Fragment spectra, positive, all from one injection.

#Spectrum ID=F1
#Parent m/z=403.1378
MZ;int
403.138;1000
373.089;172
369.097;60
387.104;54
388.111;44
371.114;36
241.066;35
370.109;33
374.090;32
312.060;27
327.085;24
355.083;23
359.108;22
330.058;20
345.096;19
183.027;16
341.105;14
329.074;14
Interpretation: Likely Nobiletin, COc1ccc(-c2cc(=O)c3c(OC)c(OC)c(OC)c(OC)c3o2)cc1OC or a close isomer (C21H22O8, [M+H]+). Retention time: 306 s.
Peaks:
  327.085 C18H15O6+
  341.105 C19H17O6+
  345.096 C18H17O7+
  355.083 C19H15O7+
  369.097 C20H17O7+
  371.114 C20H19O7+
  373.089 C19H17O8+
  387.104 C20H19O8+
  403.138 C21H23O8+ (precursor)
Possible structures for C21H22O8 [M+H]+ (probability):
  27% Nobiletin, COc1ccc(-c2cc(=O)c3c(OC)c(OC)c(OC)c(OC)c3o2)cc1OC
  5% 2-(2,6-dimethoxyphenyl)-5,6,7,8-tetramethoxychromen-4-one, COc1cccc(OC)c1-c1cc(=O)c2c(OC)c(OC)c(OC)c(OC)c2o1
  5% 6,7,8-trimethoxy-2-(2,3,4-trimethoxyphenyl)chromen-4-one, COc1ccc(-c2cc(=O)c3cc(OC)c(OC)c(OC)c3o2)c(OC)c1OC
  4% COc1ccc(-c2cc(=O)c3c(OC)c(OC)c(OC)cc3o2)c(OC)c1OC (in silico)
  59% not listed

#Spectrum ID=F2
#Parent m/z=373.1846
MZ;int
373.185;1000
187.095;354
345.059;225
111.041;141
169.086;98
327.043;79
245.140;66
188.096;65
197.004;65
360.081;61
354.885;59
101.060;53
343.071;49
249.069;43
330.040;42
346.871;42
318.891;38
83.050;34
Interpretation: The ion is C18H29O8+. A better scan would help confirm this. Retention time: 312 s.

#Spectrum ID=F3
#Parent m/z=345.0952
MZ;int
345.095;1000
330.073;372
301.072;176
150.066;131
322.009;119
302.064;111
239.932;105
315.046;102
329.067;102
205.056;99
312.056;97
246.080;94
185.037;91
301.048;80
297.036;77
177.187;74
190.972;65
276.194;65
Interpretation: The ion is C18H17O7+. A better scan would help confirm this. Retention time: 307 s.

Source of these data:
Species: Citrus sinensis
MS platform: maXis 4G
Preparation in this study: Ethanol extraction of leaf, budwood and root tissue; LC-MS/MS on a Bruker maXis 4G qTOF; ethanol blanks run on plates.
Strain: Temple scion
Material: Roots
Disease rating: 3
Genotype: rootstock Cleopatra Mandarin
Setting: orchard grove
Extract: ethanol
Data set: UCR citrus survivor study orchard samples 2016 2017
